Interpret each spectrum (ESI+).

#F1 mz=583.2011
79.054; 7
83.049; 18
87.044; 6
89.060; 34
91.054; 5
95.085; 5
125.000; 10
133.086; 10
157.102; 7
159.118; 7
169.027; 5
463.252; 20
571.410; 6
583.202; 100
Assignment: Low-mass fragments fit 157.102 C12H13+, 95.085 C7H11+, 91.054 C7H7+, 89.060 C4H9O2+, 87.044 C4H7O2+, 83.049 C5H7O+, 79.054 C6H7+. Often a marker: 91.054 (benzyl or tropylium), 89.060 (polyethylene glycol unit); isomers are possible. No formula scored well. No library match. Retention time: 2.6 min.

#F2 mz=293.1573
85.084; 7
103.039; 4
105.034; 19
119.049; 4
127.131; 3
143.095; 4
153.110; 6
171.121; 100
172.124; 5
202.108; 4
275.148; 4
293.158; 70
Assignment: Tentative composition C16H22NO4+. What was isolated is the M+1 isotope of that ion. Retention time: 2.5 min.

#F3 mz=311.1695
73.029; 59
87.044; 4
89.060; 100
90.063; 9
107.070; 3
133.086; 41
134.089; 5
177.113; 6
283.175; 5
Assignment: [M+H]+ of C13H26O8, probably O=COCCOCCOCCOCCOCCOCCO. Class: Carboxylic acids and derivatives. Confidence 0.71. Retention time: 2.4 min.
Peak formulas, by exact mass: 73.029: C3H5O2+ | 87.044: C4H7O2+ | 89.060: C4H9O2+ | 283.175: C12H27O7+ (loss of CO)
Chance of each structure for C13H26O8 [M+H]+: O=COCCOCCOCCOCCOCCOCCO, p=71% | O=C(O)CCOCCOCCOCCOCCOCCO, p=3% | none of these, p=26%

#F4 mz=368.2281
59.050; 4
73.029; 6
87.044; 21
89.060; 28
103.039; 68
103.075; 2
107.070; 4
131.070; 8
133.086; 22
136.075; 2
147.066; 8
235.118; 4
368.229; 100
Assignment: Ranked ion formulas (unconfirmed): C16H34NO8+ (92% of fragment height). If C16H34NO8+: assigned ions: 235.118 C10H19O6+, 147.066 C6H11O4+, 131.070 C6H11O3+, 107.070 C4H11O3+, 103.039 C4H7O3+, 89.060 C4H9O2+, 87.044 C4H7O2+, 73.029 C3H5O2+, 59.050 C3H7O+. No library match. Retention time: 2.6 min.

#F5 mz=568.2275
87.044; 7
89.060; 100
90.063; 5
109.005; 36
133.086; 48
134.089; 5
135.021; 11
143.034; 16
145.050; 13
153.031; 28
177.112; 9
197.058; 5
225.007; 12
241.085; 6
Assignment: Low-mass fragments fit 145.050 C6H9O4+, 143.034 C6H7O4+, 89.060 C4H9O2+, 87.044 C4H7O2+. Often a marker: 89.060 (polyethylene glycol unit); isomers are possible. No formula scored well. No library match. Retention time: 2.4 min.

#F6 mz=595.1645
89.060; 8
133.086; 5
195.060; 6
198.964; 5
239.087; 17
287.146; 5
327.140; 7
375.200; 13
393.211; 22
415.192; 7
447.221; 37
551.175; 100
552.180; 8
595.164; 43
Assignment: Mass differences fit CO2 to 551.175. Low-mass fragments fit 89.060 C4H9O2+. No formula scored well. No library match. Retention time: 2.4 min.

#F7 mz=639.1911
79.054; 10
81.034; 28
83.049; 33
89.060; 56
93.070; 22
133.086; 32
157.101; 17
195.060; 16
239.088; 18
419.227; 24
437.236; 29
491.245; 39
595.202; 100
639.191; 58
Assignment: Mass differences fit CO2 to 595.202. Low-mass fragments fit 157.101 C12H13+, 93.070 C7H9+, 89.060 C4H9O2+, 83.049 C5H7O+, 81.034 C5H5O+, 79.054 C6H7+. Often a marker: 89.060 (polyethylene glycol unit); isomers are possible. No formula scored well. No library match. Retention time: 2.6 min.

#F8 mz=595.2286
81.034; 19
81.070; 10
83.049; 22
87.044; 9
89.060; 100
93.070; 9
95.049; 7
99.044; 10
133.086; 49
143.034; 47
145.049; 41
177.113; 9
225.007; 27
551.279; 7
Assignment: Tentative composition C27H38NaO13+. What was isolated is the M+2 isotope of that ion. Confidence 0.53. Retention time: 2.6 min.

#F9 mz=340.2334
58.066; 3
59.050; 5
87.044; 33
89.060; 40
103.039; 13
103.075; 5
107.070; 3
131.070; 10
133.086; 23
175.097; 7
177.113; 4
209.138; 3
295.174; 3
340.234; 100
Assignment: Low-mass fragments fit 131.070 C6H11O3+, 107.070 C4H11O3+, 103.075 C5H11O2+, 103.039 C4H7O3+, 89.060 C4H9O2+, 87.044 C4H7O2+, 59.050 C3H7O+, 58.066 C3H8N+. Often a marker: 89.060 (polyethylene glycol unit); isomers are possible. Ranked ion formulas (unconfirmed): C15H34NO7+ (96% of fragment height). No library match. Retention time: 2.5 min.

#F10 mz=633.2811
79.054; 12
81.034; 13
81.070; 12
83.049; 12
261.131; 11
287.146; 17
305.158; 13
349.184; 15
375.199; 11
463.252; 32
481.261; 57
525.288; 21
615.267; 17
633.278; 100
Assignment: Low-mass fragments fit 83.049 C5H7O+, 81.070 C6H9+, 81.034 C5H5O+, 79.054 C6H7+. No formula scored well. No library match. Retention time: 2.6 min.

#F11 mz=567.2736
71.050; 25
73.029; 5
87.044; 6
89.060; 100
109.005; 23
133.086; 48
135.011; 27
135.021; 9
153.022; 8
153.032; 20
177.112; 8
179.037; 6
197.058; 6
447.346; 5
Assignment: Low-mass fragments fit 89.060 C4H9O2+, 87.044 C4H7O2+, 71.050 C4H7O+. Often a marker: 89.060 (polyethylene glycol unit); isomers are possible. No formula scored well. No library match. Retention time: 2.4 min.

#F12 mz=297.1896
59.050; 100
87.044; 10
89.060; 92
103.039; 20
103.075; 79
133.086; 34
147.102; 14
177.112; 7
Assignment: [M+H]+ of C13H28O7, probably hexaethylene glycol monomethyl ether, COCCOCCOCCOCCOCCOCCO. Confidence 0.71. Retention time: 2.4 min.
Peak formulas, by exact mass: 59.050: C3H7O+ | 87.044: C4H7O2+ | 89.060: C4H9O2+ | 103.039: C4H7O3+ | 103.075: C5H11O2+ | 147.102: C7H15O3+
Chance of each structure for C13H28O7 [M+H]+: hexaethylene glycol monomethyl ether, COCCOCCOCCOCCOCCOCCO, p=71% | none of these, p=29%

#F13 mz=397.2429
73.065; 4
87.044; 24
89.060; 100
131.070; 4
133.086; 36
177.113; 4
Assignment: Tentative composition C18H37O9+. Confidence 0.90. Retention time: 2.6 min.
Peak formulas, by exact mass: 87.044: C4H7O2+ | 89.060: C4H9O2+
Chance of each structure: Nonaethylene glycol, OCCOCCOCCOCCOCCOCCOCCOCCOCCO as [M+H-H2O]+, p=29% | C=COCCOCCOCCOCCOCCOCCOCCOCCO as [M+H]+, p=23% | 1,4,7,10,13,16,19,22,25-nonaoxacycloheptacosane, C1COCCOCCOCCOCCOCCOCCOCCOCCO1 as [M+H]+, p=11% | CCOCCOCCOCCOCCOCCOCCOCCC(=O)OC as [M+H]+, p=6% | none of these, p=31%

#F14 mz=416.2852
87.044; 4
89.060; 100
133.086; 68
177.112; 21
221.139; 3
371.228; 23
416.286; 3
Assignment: Ion C18H42NO9+, likely [M+NH4]+ of C18H38O9; structure open. Class: Organooxygen compounds. Confidence 0.84. Retention time: 2.4 min.
Peak formulas, by exact mass: 89.060: C4H9O2+ | 371.228: C16H35O9+ (loss of C2H7N) | 416.286: C18H42NO9+ precursor
Chance of each structure for C18H38O9 [M+NH4]+: 3,6,9,12,15,18,21,24-octaoxahexacosan-1-ol, CCOCCOCCOCCOCCOCCOCCOCCOCCO, p=41% | none of these, p=59%

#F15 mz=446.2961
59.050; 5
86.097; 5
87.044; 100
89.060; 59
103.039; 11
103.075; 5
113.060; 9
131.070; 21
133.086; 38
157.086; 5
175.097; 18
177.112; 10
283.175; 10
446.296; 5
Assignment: Ion C19H44NO10+, likely [M+NH4]+ of C19H40O10; structure open. Class: Organooxygen compounds. Confidence 0.79. Retention time: 2.5 min.
Peak formulas, by exact mass: 59.050: C3H7O+ | 87.044: C4H7O2+ | 89.060: C4H9O2+ | 103.039: C4H7O3+ | 103.075: C5H11O2+ | 113.060: C6H9O2+ | 131.070: C6H11O3+ | 157.086: C8H13O3+ | 175.097: C8H15O4+ | 283.175: C12H27O7+ | 446.296: C19H44NO10+ precursor
Chance of each structure for C19H40O10 [M+NH4]+: nonaethylene glycol monomethyl ether, COCCOCCOCCOCCOCCOCCOCCOCCOCCO, p=30% | CC(O)COCCOCCOCCOCCOCCOCCOCCOCCO, p=3% | none of these, p=67%

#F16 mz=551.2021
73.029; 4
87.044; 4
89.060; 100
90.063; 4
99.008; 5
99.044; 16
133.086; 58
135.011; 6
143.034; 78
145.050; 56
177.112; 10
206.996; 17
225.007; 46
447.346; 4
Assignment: Ion C20H39O15S+, likely [M+H]+ of C20H38O15S; structure open. Confidence 0.71. Retention time: 2.4 min.
Peak formulas, by exact mass: 73.029: C3H5O2+ | 87.044: C4H7O2+ | 89.060: C4H9O2+ | 99.008: C4H3O3+ | 99.044: C5H7O2+ | 135.011: C4H7O3S+ | 143.034: C6H7O4+ | 145.050: C6H9O4+ | 206.996: C6H7O6S+ | 225.007: C6H9O7S+
Chance of each structure for C20H38O15S [M+H]+: O=C(O)CC(C(=O)OCCOCCOCCOCCOCCOCCOCCOCCO)S(=O)(=O)O (in silico), p=10% | O=C(CC(C(=O)O)S(=O)(=O)O)OCCOCCOCCOCCOCCOCCOCCOCCO (in silico), p=8% | none of these, p=82%

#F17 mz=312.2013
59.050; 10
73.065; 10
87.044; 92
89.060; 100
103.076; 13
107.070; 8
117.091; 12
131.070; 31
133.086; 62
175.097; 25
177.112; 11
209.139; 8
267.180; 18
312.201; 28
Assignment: Ion C13H30NO7+, likely [M+NH4]+ of C13H26O7; structure open. Confidence 0.79. Retention time: 2.6 min.
Peak formulas, by exact mass: 59.050: C3H7O+ | 73.065: C4H9O+ | 87.044: C4H7O2+ | 89.060: C4H9O2+ | 103.076: C5H11O2+ | 107.070: C4H11O3+ | 117.091: C6H13O2+ | 131.070: C6H11O3+ | 209.139: C9H21O5+ | 267.180: C12H27O6+ (loss of CH3NO) | 312.201: C13H30NO7+ precursor
Chance of each structure for C13H26O7 [M+NH4]+: COCCOCCOCCOCCOCCC(=O)OC, p=29% | OCCOCCOCCOCCOCCOCC1CO1, p=4% | COCCOCCOCCOCCOCCOCC=O, p=4% | none of these, p=63%

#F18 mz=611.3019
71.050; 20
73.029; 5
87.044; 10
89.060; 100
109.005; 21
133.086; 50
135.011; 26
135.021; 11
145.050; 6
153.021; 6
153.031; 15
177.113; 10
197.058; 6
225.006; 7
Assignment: Low-mass fragments fit 145.050 C6H9O4+, 89.060 C4H9O2+, 87.044 C4H7O2+, 73.029 C3H5O2+, 71.050 C4H7O+. Often a marker: 89.060 (polyethylene glycol unit); isomers are possible. No formula scored well. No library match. Retention time: 2.6 min.

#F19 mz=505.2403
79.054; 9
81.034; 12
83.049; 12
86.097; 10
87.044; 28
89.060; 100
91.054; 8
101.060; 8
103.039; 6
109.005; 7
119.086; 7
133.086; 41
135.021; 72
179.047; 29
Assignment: Low-mass fragments fit 119.086 C9H11+, 103.039 C4H7O3+, 101.060 C5H9O2+, 91.054 C7H7+, 89.060 C4H9O2+, 87.044 C4H7O2+, 86.097 C5H12N+, 83.049 C5H7O+, 81.034 C5H5O+, 79.054 C6H7+. Often a marker: 89.060 (polyethylene glycol unit); isomers are possible. No formula scored well. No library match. Retention time: 2.5 min.

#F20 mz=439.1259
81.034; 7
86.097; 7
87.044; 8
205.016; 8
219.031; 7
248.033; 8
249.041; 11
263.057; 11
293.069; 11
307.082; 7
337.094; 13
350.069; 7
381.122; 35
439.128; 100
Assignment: Mass differences fit C6H10O4 to 293.069. Low-mass fragments fit 87.044 C4H7O2+, 86.097 C5H12N+, 81.034 C5H5O+. Often a marker: 86.097 (leucine or isoleucine immonium); isomers are possible. No formula scored well. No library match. Retention time: 2.5 min.

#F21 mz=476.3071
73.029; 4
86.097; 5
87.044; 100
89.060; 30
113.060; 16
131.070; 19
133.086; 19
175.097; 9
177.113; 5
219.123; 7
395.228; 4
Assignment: [M+NH4]+ of C20H42O11, probably decaethylene glycol, OCCOCCOCCOCCOCCOCCOCCOCCOCCOCCO. Class: Organooxygen compounds. Confidence 0.72. Retention time: 2.5 min.
Peak formulas, by exact mass: 73.029: C3H5O2+ | 87.044: C4H7O2+ | 89.060: C4H9O2+ | 113.060: C6H9O2+ | 131.070: C6H11O3+ | 175.097: C8H15O4+ | 219.123: C10H19O5+ | 395.228: C18H35O9+ (loss of C2H11NO2)
Chance of each structure for C20H42O11 [M+NH4]+: decaethylene glycol, OCCOCCOCCOCCOCCOCCOCCOCCOCCOCCO, p=72% | COC(COCCOCCOCCOCCOCCOCCOCCOCCO)OC, p=3% | none of these, p=25%

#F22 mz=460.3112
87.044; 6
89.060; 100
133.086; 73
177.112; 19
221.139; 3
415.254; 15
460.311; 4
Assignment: [M+NH4]+ of C20H42O10; best candidate, uncertain: PEG-10EO, CCOCCOCCOCCOCCOCCOCCOCCOCCOCCO. Confidence 0.55. Retention time: 2.6 min.
Peak formulas, by exact mass: 87.044: C4H7O2+ | 89.060: C4H9O2+ | 415.254: C18H39O10+ (loss of C2H7N) | 460.311: C20H46NO10+ precursor
Chance of each structure for C20H42O10 [M+NH4]+: PEG-10EO, CCOCCOCCOCCOCCOCCOCCOCCOCCOCCO, p=55% | none of these, p=45%

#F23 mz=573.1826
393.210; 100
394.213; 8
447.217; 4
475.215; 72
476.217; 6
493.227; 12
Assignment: Tentative composition C20H38NaO15S+. Confidence 0.61. Retention time: 2.4 min.
Peak formulas, by exact mass: 393.210: C16H34NaO9+ | 475.215: C20H36NaO11+ (loss of H2O4S) | 493.227: C20H38NaO12+ (loss of SO3)
Chance of each structure for C20H38O15S [M+Na]+: O=C(CCC(=O)OS(=O)(=O)O)OCCOCCOCCOCCOCCOCCOCCOCCO (in silico), p=8% | O=C(O)CCC(=O)OCCOCCOCCOCCOCCOCCOCCOCCOS(=O)(=O)O (in silico), p=6% | none of these, p=86%

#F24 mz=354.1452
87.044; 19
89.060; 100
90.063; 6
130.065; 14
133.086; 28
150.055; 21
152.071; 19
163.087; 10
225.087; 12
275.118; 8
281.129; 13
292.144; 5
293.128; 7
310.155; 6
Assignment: Ion C19H20N3O4+, likely [M+H]+ of C19H19N3O4; structure open. Confidence 0.75. Retention time: 2.6 min.
Peak formulas, by exact mass: 87.044: C4H7O2+ | 130.065: C9H8N+ | 150.055: C8H8NO2+ | 152.071: C8H10NO2+ | 163.087: C9H11N2O+ | 225.087: C10H13N2O4+ | 275.118: C18H15N2O+ (loss of CH5NO3) | 281.129: C17H17N2O2+ (loss of C2H3NO2) | 292.144: C18H18N3O+ (loss of CH2O3) | 293.128: C18H17N2O2+ (loss of CH3NO2) | 310.155: C18H20N3O2+ (loss of CO2)
Chance of each structure for C19H19N3O4 [M+H]+: Cc1ncc(CO)c(C2NC(C(=O)O)Cc3c2[nH]c2ccccc32)c1O, p=43% | Cc1ncc(CO)c(C=NC(Cc2c[nH]c3ccccc23)C(=O)O)c1O, p=6% | O=C(O)C1=CC(=CC=NC(Cc2c[nH]c3ccccc23)C(=O)O)CCN1, p=6% | none of these, p=45%

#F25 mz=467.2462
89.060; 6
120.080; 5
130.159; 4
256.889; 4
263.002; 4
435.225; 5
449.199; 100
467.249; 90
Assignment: Tentative composition C19H40NaO11+. This ion alone may not settle the call. Retention time: 2.5 min.

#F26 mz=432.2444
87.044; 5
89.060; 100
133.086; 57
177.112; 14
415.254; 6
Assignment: Tentative composition C17H38NO11+. Confidence 0.69. Retention time: 2.6 min.
Peak formulas, by exact mass: 87.044: C4H7O2+ | 89.060: C4H9O2+
Chance of each structure for C17H34O11 [M+NH4]+: O=C(O)OCCOCCOCCOCCOCCOCCOCCOCCO, p=49% | none of these, p=51%

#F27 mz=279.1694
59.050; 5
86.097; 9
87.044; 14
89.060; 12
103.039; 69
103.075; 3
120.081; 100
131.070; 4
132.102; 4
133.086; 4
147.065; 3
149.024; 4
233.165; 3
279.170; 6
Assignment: Tentative composition C15H23N2O3+. Class: Carboxylic acids and derivatives. Confidence 0.67. Retention time: 2.5 min.
Peak formulas, by exact mass: 59.050: C3H7O+ | 86.097: C5H12N+ | 87.044: C4H7O2+ | 103.039: C4H7O3+ | 120.081: C8H10N+ | 131.070: C6H11O3+ | 132.102: C6H14NO2+ | 279.170: C15H23N2O3+ precursor

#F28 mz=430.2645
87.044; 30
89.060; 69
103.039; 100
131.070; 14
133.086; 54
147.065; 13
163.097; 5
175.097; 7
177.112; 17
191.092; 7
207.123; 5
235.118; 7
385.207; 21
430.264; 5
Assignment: [M+NH4]+ of C18H36O10; best candidate, uncertain: CCOC(=O)COCCOCCOCCOCCOCCOCCOCCO. Class: Carboxylic acids and derivatives. Confidence 0.69. Retention time: 2.5 min.
Peak formulas, by exact mass: 87.044: C4H7O2+ | 89.060: C4H9O2+ | 103.039: C4H7O3+ | 131.070: C6H11O3+ | 147.065: C6H11O4+ | 163.097: C7H15O4+ | 175.097: C8H15O4+ | 191.092: C8H15O5+ | 207.123: C9H19O5+ | 235.118: C10H19O6+ | 385.207: C16H33O10+ (loss of C2H7N) | 430.264: C18H40NO10+ precursor
Chance of each structure for C18H36O10 [M+NH4]+: CCOC(=O)COCCOCCOCCOCCOCCOCCOCCO, p=69% | COC(=O)CCOCCOCCOCCOCCOCCOCCOCCO, p=5% | none of these, p=26%

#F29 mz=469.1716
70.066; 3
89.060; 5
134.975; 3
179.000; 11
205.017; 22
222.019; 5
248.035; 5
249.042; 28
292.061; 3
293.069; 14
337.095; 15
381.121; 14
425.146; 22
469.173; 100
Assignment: Low-mass fragments fit 89.060 C4H9O2+, 70.066 C4H8N+. Often a marker: 89.060 (polyethylene glycol unit); isomers are possible. No formula scored well. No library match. Retention time: 2.6 min.

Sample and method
Source: Homo sapiens
MS platform: Q Exactive
Sample: swab type: S1; material: feces; method: C18 RP-UHPLC Q Exactive positive; extract: 90% ethanol
Project: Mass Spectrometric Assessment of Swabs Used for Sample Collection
Tags: Swab, metabolomics, GNPS, feces
Repository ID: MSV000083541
